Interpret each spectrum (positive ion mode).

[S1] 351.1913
124.0751 0.089 "C7H10NO+"
125.0825 0.062
136.0756 0.232 "C8H10NO+"
154.0881 0.059
164.0688 0.636
165.0720 0.060
180.0656 0.048 "C9H10NO3+ (loss of C9H17NO2)"
182.0822 1.000 "C9H12NO3+ (loss of C9H15NO2)"
183.0862 0.095
299.1425 0.052
331.1573 0.056
349.1646 0.041
349.2358 0.056
ID: C18H27N2O5+; most likely C18H26N2O5 as [M+H]+. No structure assigned. This scan alone may not settle the call. (p = 0.71). RT 2.8 min.

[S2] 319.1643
106.0644 0.118 "C7H8N+"
134.0611 0.123
148.0752 0.319 "C9H10NO+ (loss of C8H13NO3)"
166.0863 1.000 "C9H12NO2+ (loss of C8H11NO2)"
167.0922 0.087
194.0811 0.758 "C10H12NO3+ (loss of C7H11NO)"
229.1310 0.107
248.0906 0.092 "C13H14NO4+ (loss of C4H9N)"
273.1607 0.239 "C16H21N2O2+ (loss of CH2O2)"
291.1701 0.286 "C16H23N2O3+ (loss of CO)"
301.1531 0.525 "C17H21N2O3+ (loss of H2O)"
302.1533 0.179
304.1192 0.176
319.1678 0.299 "C17H23N2O4+ precursor"
ID: C17H23N2O4+; most likely C17H22N2O4 as [M+H]+. No structure assigned. (p = 0.89). RT 2.8 min.

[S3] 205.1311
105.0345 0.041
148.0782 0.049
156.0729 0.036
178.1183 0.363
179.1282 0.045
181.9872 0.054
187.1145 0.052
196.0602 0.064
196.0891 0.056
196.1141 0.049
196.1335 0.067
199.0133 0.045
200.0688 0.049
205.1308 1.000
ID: The ion is C10H18N2NaO+. This scan alone may not settle the call. RT 2.8 min.

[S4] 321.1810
83.0869 0.233
108.0801 1.000 "C7H10N+"
126.0865 0.158
136.0762 0.620 "C8H10NO+ (loss of C9H15NO3)"
148.0793 0.233
150.0909 0.560 "C9H12NO+ (loss of C8H13NO3)"
166.0837 0.162
168.0995 0.857
178.0854 0.695 "C10H12NO2+ (loss of C7H13NO2)"
194.0831 0.331
196.0957 0.338 "C10H14NO3+ (loss of C7H11NO)"
303.1734 0.169
304.1769 0.226 "C17H24N2O3+•"
321.1820 0.414 "C17H25N2O4+ precursor"
ID: Best ion formula, uncertain: C17H25N2O4+. (p = 0.56). RT 2.8 min.

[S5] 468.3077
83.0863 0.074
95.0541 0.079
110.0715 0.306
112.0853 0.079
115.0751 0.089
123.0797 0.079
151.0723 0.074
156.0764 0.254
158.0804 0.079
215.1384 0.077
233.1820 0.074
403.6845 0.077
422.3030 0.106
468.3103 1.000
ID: Losses from the precursor: CH2O2 to 422.3030. Fragments with one fitting formula: 83.0863 C6H11+. Formula: undetermined. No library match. RT 2.8 min.

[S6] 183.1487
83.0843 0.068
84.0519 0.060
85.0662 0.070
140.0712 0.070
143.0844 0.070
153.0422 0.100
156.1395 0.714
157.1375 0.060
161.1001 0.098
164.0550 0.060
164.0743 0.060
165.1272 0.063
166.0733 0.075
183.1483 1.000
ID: The ion is C10H19N2O+. This scan alone may not settle the call. RT 2.8 min.

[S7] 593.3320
164.0695 0.058 "C9H10NO2+"
196.0969 0.057 "C10H14NO3+"
211.1229 0.153 "C14H15N2+"
223.1216 0.090 "C15H15N2+"
239.1558 0.058
265.1311 0.060
285.1638 0.123 "C22H21+"
343.1649 0.689 "C19H23N2O4+"
344.1741 0.444 "C22H22N3O+"
345.1854 0.160 "C24H25O2+"
468.2489 0.056 "C26H34N3O5+ (loss of C7H11NO)"
469.2549 0.081 "C28H37O6+ (loss of C5H8N4)"
591.3137 0.703
593.3327 1.000 "C33H45N4O6+ precursor"
ID: C33H45N4O6+; most likely C33H44N4O6 as [M+H]+. No structure assigned. Class: Tetrapyrroles and derivatives. This scan alone may not settle the call. (p = 0.82). RT 2.9 min.
Chance of each structure for C33H44N4O6 [M+H]+: CCC1=C(C)C(=O)NC1CC1=NC(=Cc2[nH]c(CC3NC(=O)C(CC)C3C)c(C)c2CCC(=O)O)C(CCC(=O)O)=C1C (in silico): 0.10; CCC=C(C)C(Cc1[nH]c(C=C2N=C(CC3NC(=O)C(C)=C3CC)C(C)=C2CCC(=O)O)c(CCC(=O)O)c1C)NC=O: 0.03; none of these: 0.87

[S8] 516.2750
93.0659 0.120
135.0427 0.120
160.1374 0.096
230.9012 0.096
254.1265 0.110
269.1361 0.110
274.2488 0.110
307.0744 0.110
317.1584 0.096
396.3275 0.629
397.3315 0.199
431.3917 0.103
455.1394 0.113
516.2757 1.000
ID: Best ion formula, uncertain: C27H43NNaO5S+. Another ion of the same compound would help confirm this. RT 2.9 min.
